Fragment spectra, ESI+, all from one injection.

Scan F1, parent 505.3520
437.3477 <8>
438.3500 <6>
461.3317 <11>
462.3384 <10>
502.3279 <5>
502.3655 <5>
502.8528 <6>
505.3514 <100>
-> Ion formula probably C28H50NaO6+. This ion alone may not settle the call. tR 8.5 min.

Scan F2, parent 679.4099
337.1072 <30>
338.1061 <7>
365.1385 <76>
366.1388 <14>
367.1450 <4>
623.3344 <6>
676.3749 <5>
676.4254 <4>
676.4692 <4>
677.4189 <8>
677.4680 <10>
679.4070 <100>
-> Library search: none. Ranked ion formulas (unconfirmed): C37H59O11+, score 0.13. tR 8.5 min.

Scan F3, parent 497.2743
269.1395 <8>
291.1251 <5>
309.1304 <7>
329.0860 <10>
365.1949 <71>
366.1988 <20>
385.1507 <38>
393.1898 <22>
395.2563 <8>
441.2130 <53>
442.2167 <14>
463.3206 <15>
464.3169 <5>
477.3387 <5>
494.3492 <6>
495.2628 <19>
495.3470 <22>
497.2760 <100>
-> Composition C28H43NaO4P+; not identified further. This ion alone may not settle the call. tR 7.7 min.

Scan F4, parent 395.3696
81.0706 <42> <C6H9+>
95.0861 <36> <C7H11+>
105.0701 <32> <C8H9+>
107.0854 <30> <C8H11+>
109.1008 <24> <C8H13+>
131.0869 <34> <C10H11+>
133.1018 <54> <C10H13+>
145.1023 <92> <C11H13+>
147.1165 <57> <C11H15+>
157.1014 <25> <C12H13+>
159.1175 <100> <C12H15+>
160.1200 <21>
161.1333 <21> <C12H17+>
173.1341 <29> <C13H17+>
185.1320 <20> <C14H17+>
199.1485 <26> <C15H19+ loss of C14H28>
213.1645 <20> <C16H21+ loss of C13H26>
395.3684 <65> <C29H47+ (precursor)>
-> Ion C29H47+, likely [M+H-2H2O]+ of C29H50O2; structure open. tR 7.4 min.

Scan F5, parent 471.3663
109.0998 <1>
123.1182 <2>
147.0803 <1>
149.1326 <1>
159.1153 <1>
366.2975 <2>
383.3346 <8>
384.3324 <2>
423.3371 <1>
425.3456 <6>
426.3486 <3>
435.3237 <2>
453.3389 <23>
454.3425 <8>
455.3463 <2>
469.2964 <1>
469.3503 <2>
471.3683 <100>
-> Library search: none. Ranked ion formulas (unconfirmed): C28H47N4O2+, score 0.29. Neutral losses: CH3NO to 426.3486. Small ions: 123.1182 C9H15+. tR 7.4 min.

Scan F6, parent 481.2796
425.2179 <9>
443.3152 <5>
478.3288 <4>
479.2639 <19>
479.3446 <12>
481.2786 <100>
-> Composition C24H42NaO8+; not identified further. This ion alone may not settle the call. tR 7.8 min.

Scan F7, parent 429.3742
95.0853 <8> <C7H11+>
107.0860 <5> <C8H11+>
121.1014 <5> <C9H13+>
123.1162 <5> <C9H15+>
133.1010 <6> <C10H13+>
135.1160 <5> <C10H15+>
145.1009 <7> <C11H13+>
147.1168 <4> <C11H15+>
149.1327 <4> <C11H17+>
157.1006 <8> <C12H13+>
159.1174 <7> <C12H15+>
161.0953 <5> <C11H13O+>
175.1125 <11> <C12H15O+>
177.1280 <5> <C12H17O+>
393.3526 <11> <C29H45+ loss of 2 H2O>
411.3633 <27> <C29H47O+ loss of H2O>
412.3676 <6>
429.3743 <100> <C29H49O2+ (precursor)>
-> [M+H]+ of C29H48O2; a weak lead is CCC(CCC(C)C1CCC2C3C(=O)C=C4CC(O)CCC4(C)C3CCC12C)C(C)C or something close to it. tR 9.1 min.
Ranked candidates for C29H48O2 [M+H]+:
- CCC(CCC(C)C1CCC2C3C(=O)C=C4CC(O)CCC4(C)C3CCC12C)C(C)C: 35%
- CCC(CCC(C)C1CCC2C3C(C=O)=C4CC(O)CCC4(C)C3CCC12C)C(C)C: 7%
- Stigmastane-3,6-dione, CCC(CCC(C)C1CCC2C3CC(=O)C4CC(=O)CCC4(C)C3CCC12C)C(C)C: 5%
- something else: 53%

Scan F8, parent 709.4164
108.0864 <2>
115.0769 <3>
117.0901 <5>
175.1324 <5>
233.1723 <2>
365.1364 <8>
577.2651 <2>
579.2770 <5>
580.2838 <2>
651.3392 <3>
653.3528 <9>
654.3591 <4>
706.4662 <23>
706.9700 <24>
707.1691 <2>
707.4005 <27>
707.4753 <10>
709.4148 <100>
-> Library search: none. Formula: undetermined. Neutral losses: C4H8 to 653.3528. tR 9.0 min.

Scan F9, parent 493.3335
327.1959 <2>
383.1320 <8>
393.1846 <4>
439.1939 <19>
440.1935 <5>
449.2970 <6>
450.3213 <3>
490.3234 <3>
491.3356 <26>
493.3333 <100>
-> Ion formula probably C30H46NaO4+. This ion alone may not settle the call. tR 7.6 min.

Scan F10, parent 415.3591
81.0698 <12> <C6H9+>
95.0851 <14> <C7H11+>
105.0699 <9> <C8H9+>
133.1025 <9> <C10H13+>
157.1015 <11> <C12H13+>
159.1156 <17> <C12H15+>
163.1128 <12> <C11H15O+>
173.1323 <8> <C13H17+>
175.1104 <17> <C12H15O+>
177.1272 <7> <C12H17O+>
201.1270 <8> <C14H17O+>
213.1653 <7> <C16H21+>
245.1930 <5> <C17H25O+ loss of C11H22O>
317.2889 <6>
379.3418 <12>
397.3511 <27> <C28H45O+ loss of H2O>
398.3501 <9>
415.3571 <100> <C28H47O2+ (precursor)>
-> Ion C28H47O2+, likely [M+H]+ of C28H46O2; structure open. tR 8.8 min.
Ranked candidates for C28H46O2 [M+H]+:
- CC(C)C(C)CCC(C)C1CCC2C3C(C=O)=C4CC(O)CCC4(C)C3CCC12C: 15%
- 7-Ketocampesterol, CC(C)C(C)CCC(C)C1CCC2C3C(=O)C=C4CC(O)CCC4(C)C3CCC12C: 6%
- CCC(CCCC1CCC2C3C(=O)C=C4CC(O)CCC4(C)C3CCC12C)C(C)C: 6%
- CC(CCCC(C)(C)C)C1CCC2C3C(=O)C=C4CC(O)CCC4(C)C3CCC12C: 5%
- CC(C)CCCC(C)C1CCC2C3C(O)C=C4CC(=O)C(C)CC4(C)C3CCC12C: 3%
- something else: 65%

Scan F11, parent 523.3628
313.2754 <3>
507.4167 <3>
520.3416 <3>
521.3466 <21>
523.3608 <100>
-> Ion formula probably C28H52NaO7+. tR 8.2 min.

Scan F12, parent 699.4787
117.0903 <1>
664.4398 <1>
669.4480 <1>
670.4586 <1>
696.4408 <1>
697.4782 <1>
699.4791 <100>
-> Ion formula probably C40H68NaO8+. This scan alone may not settle the call. tR 8.6 min.

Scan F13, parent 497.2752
151.0405 <1> <C8H7O3+>
267.1656 <1>
293.1363 <2> <C14H22NaO5+>
295.1539 <1>
303.1845 <1>
367.1390 <3> <C16H24NaO8+ loss of C8H18O>
367.2101 <3>
385.1507 <3> <C16H26NaO9+ loss of C8H16>
395.2060 <5>
396.2105 <1>
423.2041 <2> <C20H32NaO8+ loss of C4H10O>
437.2517 <1> <C22H38NaO7+ loss of C2H4O2>
441.2106 <14> <C20H34NaO9+ loss of C4H8>
442.2149 <4>
465.3369 <1>
479.3535 <1>
495.3464 <2>
497.2744 <100> <C24H42NaO9+ (precursor)>
-> Ion C24H42NaO9+, likely [M+Na]+ of C24H42O9; structure open. This ion alone may not settle the call. tR 7.3 min.

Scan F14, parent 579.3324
134.9844 <4> <C3H4O4P+>
145.0060 <3>
152.9950 <4> <C3H6O5P+>
162.9796 <9> <C4H4O5P+>
180.9900 <57> <C4H6O6P+>
216.9907 <14> <C7H6O6P+>
219.0058 <10>
235.0012 <25>
237.0529 <9>
244.9856 <20> <C8H6O7P+>
262.9959 <100>
263.9997 <11>
275.0693 <4>
291.0644 <3>
319.0584 <15>
375.1206 <4>
393.1329 <5> <C16H26O9P+ loss of C12H26O>
449.1964 <7> <C20H34O9P+ loss of C8H18O>
-> Ion formula probably C28H52O10P+. This scan alone may not settle the call. tR 7.8 min.
Ranked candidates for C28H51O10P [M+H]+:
- CCCCOC(=O)CC(C(=O)OCCCC)P(=O)(OCCCC)C(CC(=O)OCCCC)C(=O)OCCCC (in silico): 11%
- something else: 89%

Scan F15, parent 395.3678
93.0692 <19> <C7H9+>
95.0856 <33> <C7H11+>
105.0703 <25> <C8H9+>
109.1003 <27> <C8H13+>
117.0695 <19> <C9H9+>
123.1174 <18> <C9H15+>
131.0855 <38> <C10H11+>
133.1011 <46> <C10H13+>
145.1012 <100> <C11H13+>
147.1168 <78> <C11H15+>
149.1318 <19> <C11H17+>
157.1005 <27> <C12H13+>
159.1165 <95> <C12H15+>
161.1336 <19> <C12H17+>
173.1331 <40> <C13H17+>
199.1479 <21> <C15H19+ loss of C14H28>
213.1630 <22> <C16H21+ loss of C13H26>
395.3672 <78> <C29H47+ (precursor)>
-> Ion formula probably C29H47+. tR 8.9 min.
Ranked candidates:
- Ikshusterol, CCC(CCC(C)C1CCC2C3C(O)C=C4CC(O)CCC4(C)C3CCC12C)C(C)C as [M+H-2H2O]+: 19%
- Stigmast-4-ene-3,6-diol, CCC(CCC(C)C1CCC2C3CC(O)C4=CC(O)CCC4(C)C3CCC12C)C(C)C as [M+H-2H2O]+: 4%
- CCC(CCC(C)C1CCC2C3C=CC4=CC=CCC4(C)C3CCC12C)C(C)C as [M+H]+: 4%
- something else: 73%

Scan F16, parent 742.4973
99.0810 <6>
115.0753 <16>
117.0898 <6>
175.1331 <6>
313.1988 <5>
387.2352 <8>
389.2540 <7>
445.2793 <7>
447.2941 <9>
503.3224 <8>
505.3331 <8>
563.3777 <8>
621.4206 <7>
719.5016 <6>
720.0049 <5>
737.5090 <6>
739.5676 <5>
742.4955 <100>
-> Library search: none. Ranked ion formulas (unconfirmed): C40H73NO9P+, score 0.11. tR 9.2 min.

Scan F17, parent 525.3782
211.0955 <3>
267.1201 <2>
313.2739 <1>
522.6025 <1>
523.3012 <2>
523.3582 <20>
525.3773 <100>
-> Ion C28H54NaO7+, likely [M+Na]+ of C28H54O7; structure open. tR 8.1 min.

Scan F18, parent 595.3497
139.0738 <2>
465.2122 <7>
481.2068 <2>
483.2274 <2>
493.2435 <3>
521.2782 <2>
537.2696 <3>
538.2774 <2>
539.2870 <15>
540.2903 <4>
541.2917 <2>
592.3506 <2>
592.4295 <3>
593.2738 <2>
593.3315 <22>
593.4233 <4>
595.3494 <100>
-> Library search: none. Ranked ion formulas (unconfirmed): C32H51O10+, score 0.16. Neutral losses: C4H8 to 539.2870. tR 8.5 min.

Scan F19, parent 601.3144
159.0182 <3> <C4H9NaO3P+>
179.0685 <16>
213.0291 <2>
259.0356 <20>
315.0982 <46>
316.1016 <7>
443.1823 <5> <C19H33NaO8P+ loss of C9H18O2>
471.1790 <10> <C20H33NaO9P+ loss of C8H18O>
472.1828 <2>
499.2451 <17>
500.2489 <4>
501.2593 <5>
527.2404 <19> <C24H41NaO9P+ loss of C4H10O>
528.2429 <5>
545.2514 <16> <C24H43NaO10P+ loss of C4H8>
546.2540 <4>
599.4512 <3>
601.3138 <100> <C28H51NaO10P+ (precursor)>
-> Ion C28H51NaO10P+, likely [M+Na]+ of C28H51O10P; structure open. This scan alone may not settle the call. tR 7.8 min.

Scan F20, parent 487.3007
211.0911 <3>
263.0490 <38>
264.0482 <4>
319.1106 <85> <C17H20O4P+ loss of C12H24>
320.1143 <16>
375.1733 <100> <C21H28O4P+ loss of C8H16>
376.1780 <25>
377.1808 <4>
431.2326 <12> <C25H36O4P+ loss of C4H8>
432.2412 <3>
485.2520 <4>
485.3451 <17>
487.3047 <10>
-> [M+H]+ of C29H43O4P; best candidate, uncertain: CC(C)(C)c1cc2c(c(C(C)(C)C)c1)OP(=O)(O)Oc1c(cc(C(C)(C)C)cc1C(C)(C)C)C2. tR 7.5 min.
Ranked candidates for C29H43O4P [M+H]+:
- CC(C)(C)c1cc2c(c(C(C)(C)C)c1)OP(=O)(O)Oc1c(cc(C(C)(C)C)cc1C(C)(C)C)C2: 58%
- something else: 42%

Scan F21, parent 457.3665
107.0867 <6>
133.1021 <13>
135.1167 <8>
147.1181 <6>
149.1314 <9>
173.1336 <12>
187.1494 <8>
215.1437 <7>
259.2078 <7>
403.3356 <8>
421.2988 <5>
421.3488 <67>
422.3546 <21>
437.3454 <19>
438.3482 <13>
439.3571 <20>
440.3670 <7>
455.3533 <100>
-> Ion formula probably C30H49O3+. This scan alone may not settle the call. tR 7.7 min.

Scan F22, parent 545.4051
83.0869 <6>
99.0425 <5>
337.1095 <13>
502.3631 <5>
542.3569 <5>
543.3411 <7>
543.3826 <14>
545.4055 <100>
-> Ion formula probably C28H58NaO8+. This ion alone may not settle the call. tR 7.7 min.

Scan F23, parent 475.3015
113.0239 <4>
157.0128 <4>
185.0065 <7>
251.0482 <96>
252.0532 <16>
307.1115 <100> <C16H20O4P+ loss of C12H24>
308.1130 <13>
363.1739 <62> <C20H28O4P+ loss of C8H16>
364.1767 <19>
365.1776 <7>
399.2839 <4>
413.3421 <4>
419.2379 <11> <C24H36O4P+ loss of C4H8>
472.3395 <12>
472.3713 <15>
473.2908 <4>
473.3442 <7>
473.3726 <9>
-> Ion C28H44O4P+, likely [M+H]+ of C28H43O4P; structure open. Likely class: Organic phosphoric acids and derivatives. tR 7.6 min.
Ranked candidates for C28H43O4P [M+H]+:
- bis(2,4-ditert-butylphenyl) hydrogen phosphate, CC(C)(C)c1ccc(OP(=O)(O)Oc2ccc(C(C)(C)C)cc2C(C)(C)C)c(C(C)(C)C)c1: 30%
- bis(2,6-ditert-butylphenyl) hydrogen phosphate, CC(C)(C)c1cccc(C(C)(C)C)c1OP(=O)(O)Oc1c(C(C)(C)C)cccc1C(C)(C)C: 7%
- CC(C)(C)CC(C)(C)c1ccc(OP(=O)(O)Oc2ccc(C(C)(C)CC(C)(C)C)cc2)cc1: 4%
- bis(3,5-ditert-butylphenyl) hydrogen phosphate, CC(C)(C)c1cc(OP(=O)(O)Oc2cc(C(C)(C)C)cc(C(C)(C)C)c2)cc(C(C)(C)C)c1: 3%
- something else: 56%

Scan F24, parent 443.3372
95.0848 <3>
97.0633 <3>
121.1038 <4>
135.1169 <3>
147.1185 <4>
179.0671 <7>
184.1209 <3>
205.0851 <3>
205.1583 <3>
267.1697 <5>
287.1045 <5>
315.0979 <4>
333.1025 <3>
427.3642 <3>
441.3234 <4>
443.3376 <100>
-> Composition C23H48NaO6+; not identified further. This ion alone may not settle the call. tR 7.3 min.

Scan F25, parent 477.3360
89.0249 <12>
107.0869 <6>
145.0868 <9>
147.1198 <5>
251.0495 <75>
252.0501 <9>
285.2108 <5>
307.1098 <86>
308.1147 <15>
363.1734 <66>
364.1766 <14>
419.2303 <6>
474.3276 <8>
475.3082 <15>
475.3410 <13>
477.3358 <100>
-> Ion formula probably C30H46NaO3+. This ion alone may not settle the call. Much of the strong signal is not assigned to this ion. tR 7.7 min.

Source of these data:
Species: Homo sapiens
Acquired on: maXis
Study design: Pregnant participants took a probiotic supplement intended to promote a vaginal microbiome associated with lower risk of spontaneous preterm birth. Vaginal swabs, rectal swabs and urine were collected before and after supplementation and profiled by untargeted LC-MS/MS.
Run details: method: C18 RP-UHPLC, positive, Bruker maXis Impact; treatment: before probiotic supplement; material: rectal swab; clinical group: pregnant
Dataset: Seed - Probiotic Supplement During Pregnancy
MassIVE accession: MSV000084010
